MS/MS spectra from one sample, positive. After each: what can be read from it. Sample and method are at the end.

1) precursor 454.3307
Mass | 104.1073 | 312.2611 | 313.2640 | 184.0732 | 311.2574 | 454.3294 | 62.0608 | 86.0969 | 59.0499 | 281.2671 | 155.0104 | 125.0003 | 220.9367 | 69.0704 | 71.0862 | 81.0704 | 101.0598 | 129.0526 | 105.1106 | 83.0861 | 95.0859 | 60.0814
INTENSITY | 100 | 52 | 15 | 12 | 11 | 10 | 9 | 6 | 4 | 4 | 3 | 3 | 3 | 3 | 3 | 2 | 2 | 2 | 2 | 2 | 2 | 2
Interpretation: A weak lead: LPC O-14:0, C22H48NO6P, [M+H]+. RT 1185 s.
Assigned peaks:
  59.0499 = C3H7O+
  62.0608 = C2H8NO+
  86.0969 = C5H12N+
  104.1073 = C5H14NO+
  184.0732 = C5H15NO4P+
  454.3294 = precursor

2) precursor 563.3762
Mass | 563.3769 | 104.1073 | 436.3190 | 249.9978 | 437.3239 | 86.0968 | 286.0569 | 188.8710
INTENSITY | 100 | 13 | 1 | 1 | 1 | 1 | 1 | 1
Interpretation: The ion is C27H56NaO10+. Another ion of the same compound would help confirm this. RT 1190 s.

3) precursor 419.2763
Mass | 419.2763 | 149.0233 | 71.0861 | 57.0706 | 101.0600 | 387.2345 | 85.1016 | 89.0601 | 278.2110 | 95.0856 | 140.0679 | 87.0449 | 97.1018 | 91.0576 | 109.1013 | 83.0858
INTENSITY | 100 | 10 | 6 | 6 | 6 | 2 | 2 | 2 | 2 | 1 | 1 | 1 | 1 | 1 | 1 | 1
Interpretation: Low-mass fragments fit 149.0233 C8H5O3+, 109.1013 C8H13+, 101.0600 C5H9O2+, 97.1018 C7H13+, 95.0856 C7H11+, 89.0601 C4H9O2+, 85.1016 C6H13+, 83.0858 C6H11+, 71.0861 C5H11+. No formula scored well. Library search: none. RT 1182 s.

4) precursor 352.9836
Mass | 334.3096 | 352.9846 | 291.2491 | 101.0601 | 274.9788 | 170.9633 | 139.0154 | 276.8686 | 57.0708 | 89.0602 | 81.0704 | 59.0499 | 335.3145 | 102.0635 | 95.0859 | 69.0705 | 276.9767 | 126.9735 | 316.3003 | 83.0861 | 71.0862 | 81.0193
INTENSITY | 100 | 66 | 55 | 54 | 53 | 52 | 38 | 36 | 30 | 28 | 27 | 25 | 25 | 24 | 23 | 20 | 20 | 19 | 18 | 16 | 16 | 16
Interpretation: Low-mass fragments fit 101.0601 C5H9O2+, 95.0859 C7H11+, 89.0602 C4H9O2+, 83.0861 C6H11+, 81.0704 C6H9+, 71.0862 C5H11+, 69.0705 C5H9+. No formula scored well. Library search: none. RT 1184 s.

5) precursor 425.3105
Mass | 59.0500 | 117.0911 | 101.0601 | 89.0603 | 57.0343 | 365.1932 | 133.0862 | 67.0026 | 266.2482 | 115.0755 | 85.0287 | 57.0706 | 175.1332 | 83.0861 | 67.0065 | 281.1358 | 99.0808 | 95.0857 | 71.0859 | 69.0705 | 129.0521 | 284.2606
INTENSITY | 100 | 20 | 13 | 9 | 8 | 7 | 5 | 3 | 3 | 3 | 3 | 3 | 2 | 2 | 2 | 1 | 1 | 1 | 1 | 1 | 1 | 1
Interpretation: [M+H]+ of C21H44O8, probably PPG (7), CC(O)COC(C)COC(C)COC(C)COC(C)COC(C)COC(C)CO. Likely class: Organooxygen compounds. RT 1186 s.
Assigned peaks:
  57.0343 = C3H5O+
  59.0500 = C3H7O+
  89.0603 = C4H9O2+ (*COC(C)CO)
  101.0601 = C5H9O2+
  117.0911 = C6H13O2+
  133.0862 = C6H13O3+
Ranked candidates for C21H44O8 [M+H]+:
  PPG (7), CC(O)COC(C)COC(C)COC(C)COC(C)COC(C)COC(C)CO: 0.71
  something else: 0.29

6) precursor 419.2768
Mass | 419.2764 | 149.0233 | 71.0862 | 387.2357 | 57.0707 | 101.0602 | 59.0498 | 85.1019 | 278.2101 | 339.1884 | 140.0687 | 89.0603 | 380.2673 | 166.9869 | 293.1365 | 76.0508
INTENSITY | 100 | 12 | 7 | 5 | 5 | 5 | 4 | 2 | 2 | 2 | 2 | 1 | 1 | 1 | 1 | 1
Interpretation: Low-mass fragments fit 149.0233 C8H5O3+, 101.0602 C5H9O2+, 89.0603 C4H9O2+, 85.1019 C6H13+, 71.0862 C5H11+, 59.0498 C3H7O+. No formula scored well. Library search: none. RT 1188 s.

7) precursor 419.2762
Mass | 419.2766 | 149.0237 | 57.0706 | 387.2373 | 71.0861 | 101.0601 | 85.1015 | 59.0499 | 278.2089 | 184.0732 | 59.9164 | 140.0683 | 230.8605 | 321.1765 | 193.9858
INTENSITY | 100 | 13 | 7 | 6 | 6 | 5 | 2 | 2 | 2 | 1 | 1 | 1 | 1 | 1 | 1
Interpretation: Low-mass fragments fit 101.0601 C5H9O2+, 85.1015 C6H13+, 71.0861 C5H11+, 57.0706 C4H9+. No formula scored well. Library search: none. RT 1193 s.

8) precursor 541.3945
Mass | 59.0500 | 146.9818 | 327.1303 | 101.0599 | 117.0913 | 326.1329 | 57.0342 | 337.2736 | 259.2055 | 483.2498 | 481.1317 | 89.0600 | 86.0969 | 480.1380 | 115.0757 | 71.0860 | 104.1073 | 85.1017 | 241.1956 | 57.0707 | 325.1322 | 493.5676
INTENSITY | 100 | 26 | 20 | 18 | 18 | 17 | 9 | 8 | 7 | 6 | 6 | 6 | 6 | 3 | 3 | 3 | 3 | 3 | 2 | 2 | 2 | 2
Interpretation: [M+H]+ of C27H56O10; best candidate, uncertain: PPG (9), CC(O)COC(C)COC(C)COC(C)COC(C)COC(C)COC(C)COC(C)COC(C)CO. Likely class: Organooxygen compounds. RT 1184 s.
Assigned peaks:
  57.0342 = C3H5O+
  59.0500 = C3H7O+
  89.0600 = C4H9O2+
  101.0599 = C5H9O2+
  117.0913 = C6H13O2+
  259.2055 = C18H27O+
Ranked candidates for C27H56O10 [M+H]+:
  PPG (9), CC(O)COC(C)COC(C)COC(C)COC(C)COC(C)COC(C)COC(C)COC(C)CO: 0.69
  something else: 0.31

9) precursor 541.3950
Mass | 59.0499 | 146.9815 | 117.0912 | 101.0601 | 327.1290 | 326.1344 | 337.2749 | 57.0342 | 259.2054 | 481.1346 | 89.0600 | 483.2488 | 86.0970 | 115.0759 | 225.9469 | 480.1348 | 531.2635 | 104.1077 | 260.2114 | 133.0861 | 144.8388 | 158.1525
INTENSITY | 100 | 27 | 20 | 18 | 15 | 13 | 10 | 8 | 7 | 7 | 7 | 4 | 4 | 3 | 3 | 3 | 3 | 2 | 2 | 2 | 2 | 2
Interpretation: [M+H]+ of C27H56O10; best candidate, uncertain: PPG (9), CC(O)COC(C)COC(C)COC(C)COC(C)COC(C)COC(C)COC(C)COC(C)CO. Likely class: Organooxygen compounds. RT 1191 s.
Assigned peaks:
  57.0342 = C3H5O+
  59.0499 = C3H7O+
  89.0600 = C4H9O2+
  101.0601 = C5H9O2+
  117.0912 = C6H13O2+
Ranked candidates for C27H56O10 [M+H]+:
  PPG (9), CC(O)COC(C)COC(C)COC(C)COC(C)COC(C)COC(C)COC(C)COC(C)CO: 0.70
  something else: 0.30

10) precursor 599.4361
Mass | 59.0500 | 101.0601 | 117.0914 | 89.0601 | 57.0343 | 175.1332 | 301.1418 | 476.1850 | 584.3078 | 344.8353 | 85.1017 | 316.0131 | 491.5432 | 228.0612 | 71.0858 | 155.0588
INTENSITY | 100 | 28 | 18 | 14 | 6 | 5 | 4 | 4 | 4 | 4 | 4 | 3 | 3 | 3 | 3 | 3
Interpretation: [M+H]+ of C30H62O11; a weak lead is CC(O)COC(C)COC(C)COC(C)COC(C)COCC(C)OCC(C)OCC(C)OCC(C)OCC(C)O or something close to it. Likely class: Organooxygen compounds. RT 1185 s.
Assigned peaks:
  57.0343 = C3H5O+
  59.0500 = C3H7O+
  89.0601 = C4H9O2+
  101.0601 = C5H9O2+
  117.0914 = C6H13O2+
  175.1332 = C9H19O3+
Ranked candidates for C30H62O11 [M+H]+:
  PPG (10), CC(O)COC(C)COC(C)COC(C)COC(C)COC(C)COC(C)COC(C)COC(C)COC(C)CO: 0.30
  CC(O)COC(C)COC(C)COC(C)COC(C)COCC(C)OCC(C)OCC(C)OCC(C)OCC(C)O: 0.13
  something else: 0.57

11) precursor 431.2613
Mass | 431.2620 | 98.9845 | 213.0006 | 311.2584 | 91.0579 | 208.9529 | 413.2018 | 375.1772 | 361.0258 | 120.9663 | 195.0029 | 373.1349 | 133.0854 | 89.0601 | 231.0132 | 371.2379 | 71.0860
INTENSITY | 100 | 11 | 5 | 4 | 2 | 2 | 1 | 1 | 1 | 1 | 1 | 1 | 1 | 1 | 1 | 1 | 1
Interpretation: C20H40NaO8+; most likely C20H40O8 as [M+Na]+. No structure assigned. Another ion of the same compound would help confirm this. RT 1183 s.
Assigned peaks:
  71.0860 = C5H11+
  89.0601 = C4H9O2+
  133.0854 = C6H13O3+
  311.2584 = C19H35O3+
  431.2620 = precursor

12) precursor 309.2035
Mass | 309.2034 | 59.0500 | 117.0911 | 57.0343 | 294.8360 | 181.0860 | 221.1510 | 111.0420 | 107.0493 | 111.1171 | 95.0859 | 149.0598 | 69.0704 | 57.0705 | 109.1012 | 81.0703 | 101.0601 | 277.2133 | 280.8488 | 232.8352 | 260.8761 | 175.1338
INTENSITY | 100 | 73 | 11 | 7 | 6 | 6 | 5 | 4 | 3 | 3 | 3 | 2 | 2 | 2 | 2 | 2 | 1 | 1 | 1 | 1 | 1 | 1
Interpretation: [M+Na]+ of C16H30O4; best candidate, uncertain: 2,2,4-Trimethyl-1,3-pentadienol diisobutyrate, CC(C)C(=O)OCC(C)(C)C(OC(=O)C(C)C)C(C)C. RT 1187 s.
Assigned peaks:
  57.0343 = C3H5O+
  59.0500 = C3H7O+
  107.0493 = C7H7O+
  111.0420 = C4H8NaO2+
  117.0911 = C6H13O2+
  221.1510 = C12H22NaO2+ loss of C4H8O2
  309.2034 = precursor
Ranked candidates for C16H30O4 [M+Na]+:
  2,2,4-Trimethyl-1,3-pentadienol diisobutyrate, CC(C)C(=O)OCC(C)(C)C(OC(=O)C(C)C)C(C)C: 0.52
  something else: 0.48

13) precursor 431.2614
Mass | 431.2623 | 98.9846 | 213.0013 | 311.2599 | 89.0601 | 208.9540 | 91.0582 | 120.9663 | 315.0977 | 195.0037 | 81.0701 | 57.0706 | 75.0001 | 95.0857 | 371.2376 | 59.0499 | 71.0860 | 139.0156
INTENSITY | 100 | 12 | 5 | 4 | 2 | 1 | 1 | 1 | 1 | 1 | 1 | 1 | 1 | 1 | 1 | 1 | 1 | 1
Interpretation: C20H40NaO8+; most likely C20H40O8 as [M+Na]+. No structure assigned. Likely class: Carboxylic acids and derivatives. Another ion of the same compound would help confirm this. RT 1190 s.
Assigned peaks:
  57.0706 = C4H9+
  59.0499 = C3H7O+
  71.0860 = C5H11+
  81.0701 = C6H9+
  89.0601 = C4H9O2+
  95.0857 = C7H11+
  311.2599 = C19H35O3+
  431.2623 = precursor

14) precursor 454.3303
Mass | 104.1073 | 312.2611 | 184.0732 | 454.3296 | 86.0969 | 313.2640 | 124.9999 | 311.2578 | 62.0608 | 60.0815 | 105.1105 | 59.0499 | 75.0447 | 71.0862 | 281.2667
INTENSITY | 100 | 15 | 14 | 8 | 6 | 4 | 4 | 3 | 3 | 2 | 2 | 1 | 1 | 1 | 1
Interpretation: Probably LPC O-14:0, C22H48NO6P, as [M+H]+. RT 1191 s.
Assigned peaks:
  86.0969 = C5H12N+
  104.1073 = C5H14NO+
  184.0732 = C5H15NO4P+
  454.3296 = precursor

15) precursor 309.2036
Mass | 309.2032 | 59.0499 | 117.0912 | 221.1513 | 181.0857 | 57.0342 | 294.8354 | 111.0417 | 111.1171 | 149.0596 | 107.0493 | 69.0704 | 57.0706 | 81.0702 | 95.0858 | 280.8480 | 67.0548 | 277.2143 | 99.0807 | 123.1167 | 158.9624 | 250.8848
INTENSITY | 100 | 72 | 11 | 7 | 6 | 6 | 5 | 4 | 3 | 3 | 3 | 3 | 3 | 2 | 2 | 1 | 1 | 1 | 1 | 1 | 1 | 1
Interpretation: [M+Na]+ of C16H30O4; best candidate, uncertain: 2,2,4-Trimethyl-1,3-pentadienol diisobutyrate, CC(C)C(=O)OCC(C)(C)C(OC(=O)C(C)C)C(C)C. RT 1192 s.
Assigned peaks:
  57.0342 = C3H5O+
  59.0499 = C3H7O+
  69.0704 = C5H9+
  107.0493 = C7H7O+
  111.0417 = C4H8NaO2+
  111.1171 = C8H15+
  117.0912 = C6H13O2+
  221.1513 = C12H22NaO2+ loss of C4H8O2
  309.2032 = precursor
Ranked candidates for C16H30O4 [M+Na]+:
  2,2,4-Trimethyl-1,3-pentadienol diisobutyrate, CC(C)C(=O)OCC(C)(C)C(OC(=O)C(C)C)C(C)C: 0.52
  something else: 0.48

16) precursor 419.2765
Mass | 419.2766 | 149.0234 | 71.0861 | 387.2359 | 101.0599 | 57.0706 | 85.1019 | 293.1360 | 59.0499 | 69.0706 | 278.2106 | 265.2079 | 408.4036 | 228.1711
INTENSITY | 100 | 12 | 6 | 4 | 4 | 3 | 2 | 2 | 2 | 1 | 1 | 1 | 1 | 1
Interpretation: Low-mass fragments fit 149.0234 C8H5O3+, 101.0599 C5H9O2+, 85.1019 C6H13+, 71.0861 C5H11+, 69.0706 C5H9+, 59.0499 C3H7O+, 57.0706 C4H9+. No formula scored well. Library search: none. RT 1176 s.

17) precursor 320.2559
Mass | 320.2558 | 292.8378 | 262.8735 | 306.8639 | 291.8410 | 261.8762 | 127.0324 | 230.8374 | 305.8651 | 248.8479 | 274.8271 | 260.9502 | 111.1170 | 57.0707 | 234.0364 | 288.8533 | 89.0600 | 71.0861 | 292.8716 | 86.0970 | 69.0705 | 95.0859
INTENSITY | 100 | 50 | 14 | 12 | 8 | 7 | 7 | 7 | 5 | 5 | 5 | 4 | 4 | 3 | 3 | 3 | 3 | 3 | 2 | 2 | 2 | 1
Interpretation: Low-mass fragments fit 111.1170 C8H15+, 89.0600 C4H9O2+, 71.0861 C5H11+. No formula scored well. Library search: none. RT 1184 s.

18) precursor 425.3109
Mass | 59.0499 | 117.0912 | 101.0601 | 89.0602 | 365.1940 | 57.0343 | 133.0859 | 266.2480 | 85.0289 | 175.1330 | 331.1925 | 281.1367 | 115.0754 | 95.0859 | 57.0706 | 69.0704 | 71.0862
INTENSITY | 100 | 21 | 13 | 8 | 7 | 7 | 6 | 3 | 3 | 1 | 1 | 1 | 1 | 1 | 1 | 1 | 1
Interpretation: [M+H]+ of C21H44O8, probably PPG (7), CC(O)COC(C)COC(C)COC(C)COC(C)COC(C)COC(C)CO. Likely class: Organooxygen compounds. RT 1180 s.
Assigned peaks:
  57.0343 = C3H5O+
  59.0499 = C3H7O+
  89.0602 = C4H9O2+ (*COC(C)CO)
  101.0601 = C5H9O2+
  117.0912 = C6H13O2+
  133.0859 = C6H13O3+
Ranked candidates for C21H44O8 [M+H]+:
  PPG (7), CC(O)COC(C)COC(C)COC(C)COC(C)COC(C)COC(C)CO: 0.71
  something else: 0.29

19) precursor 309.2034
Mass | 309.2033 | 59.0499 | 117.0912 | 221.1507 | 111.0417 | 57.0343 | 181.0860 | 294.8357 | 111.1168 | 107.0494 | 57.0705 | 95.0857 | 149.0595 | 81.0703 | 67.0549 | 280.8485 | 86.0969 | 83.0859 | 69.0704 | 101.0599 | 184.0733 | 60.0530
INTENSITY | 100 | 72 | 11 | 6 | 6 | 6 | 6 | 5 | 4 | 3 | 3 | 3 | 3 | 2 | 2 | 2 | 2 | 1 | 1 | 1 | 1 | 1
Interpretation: [M+Na]+ of C16H30O4; best candidate, uncertain: 2,2,4-Trimethyl-1,3-pentadienol diisobutyrate, CC(C)C(=O)OCC(C)(C)C(OC(=O)C(C)C)C(C)C. RT 1182 s.
Assigned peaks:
  57.0343 = C3H5O+
  57.0705 = C4H9+
  59.0499 = C3H7O+
  95.0857 = C7H11+
  107.0494 = C7H7O+
  111.0417 = C4H8NaO2+
  111.1168 = C8H15+
  117.0912 = C6H13O2+
  309.2033 = precursor
Ranked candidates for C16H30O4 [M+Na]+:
  2,2,4-Trimethyl-1,3-pentadienol diisobutyrate, CC(C)C(=O)OCC(C)(C)C(OC(=O)C(C)C)C(C)C: 0.51
  something else: 0.49

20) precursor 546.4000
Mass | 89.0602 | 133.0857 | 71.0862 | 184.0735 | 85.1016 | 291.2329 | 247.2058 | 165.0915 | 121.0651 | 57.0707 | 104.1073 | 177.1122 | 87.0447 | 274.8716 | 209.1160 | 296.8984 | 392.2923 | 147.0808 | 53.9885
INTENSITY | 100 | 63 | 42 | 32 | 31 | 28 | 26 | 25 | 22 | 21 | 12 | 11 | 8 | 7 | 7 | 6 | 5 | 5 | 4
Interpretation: Low-mass fragments fit 121.0651 C8H9O+, 104.1073 C5H14NO+, 89.0602 C4H9O2+, 87.0447 C4H7O2+, 85.1016 C6H13+, 71.0862 C5H11+. No formula scored well. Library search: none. RT 1187 s.

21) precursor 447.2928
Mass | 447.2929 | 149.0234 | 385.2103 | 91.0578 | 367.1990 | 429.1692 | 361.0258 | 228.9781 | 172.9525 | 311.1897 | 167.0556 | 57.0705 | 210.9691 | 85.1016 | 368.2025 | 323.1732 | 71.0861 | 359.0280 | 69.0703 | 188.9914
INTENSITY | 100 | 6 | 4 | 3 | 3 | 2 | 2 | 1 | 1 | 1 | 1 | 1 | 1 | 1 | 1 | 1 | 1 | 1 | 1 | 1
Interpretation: The ion is C21H44NaO8+. Another ion of the same compound would help confirm this. RT 1188 s.

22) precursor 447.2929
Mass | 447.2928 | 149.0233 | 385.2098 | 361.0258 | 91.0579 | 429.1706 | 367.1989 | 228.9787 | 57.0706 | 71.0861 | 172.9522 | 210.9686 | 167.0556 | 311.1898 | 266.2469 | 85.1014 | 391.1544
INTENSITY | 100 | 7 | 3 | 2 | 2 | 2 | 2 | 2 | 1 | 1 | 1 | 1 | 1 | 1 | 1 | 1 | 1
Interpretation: The ion is C21H44NaO8+. Another ion of the same compound would help confirm this. RT 1177 s.

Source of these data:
Sample origin: Bathymodiolus childressi
Acquired on: Q Exactive
Preparation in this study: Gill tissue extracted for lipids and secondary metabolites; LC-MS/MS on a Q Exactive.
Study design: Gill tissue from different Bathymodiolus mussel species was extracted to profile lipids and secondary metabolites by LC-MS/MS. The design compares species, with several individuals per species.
This injection: material: gill tissue
Title: Bathymodiolus comp
Keywords: metabolomics
MassIVE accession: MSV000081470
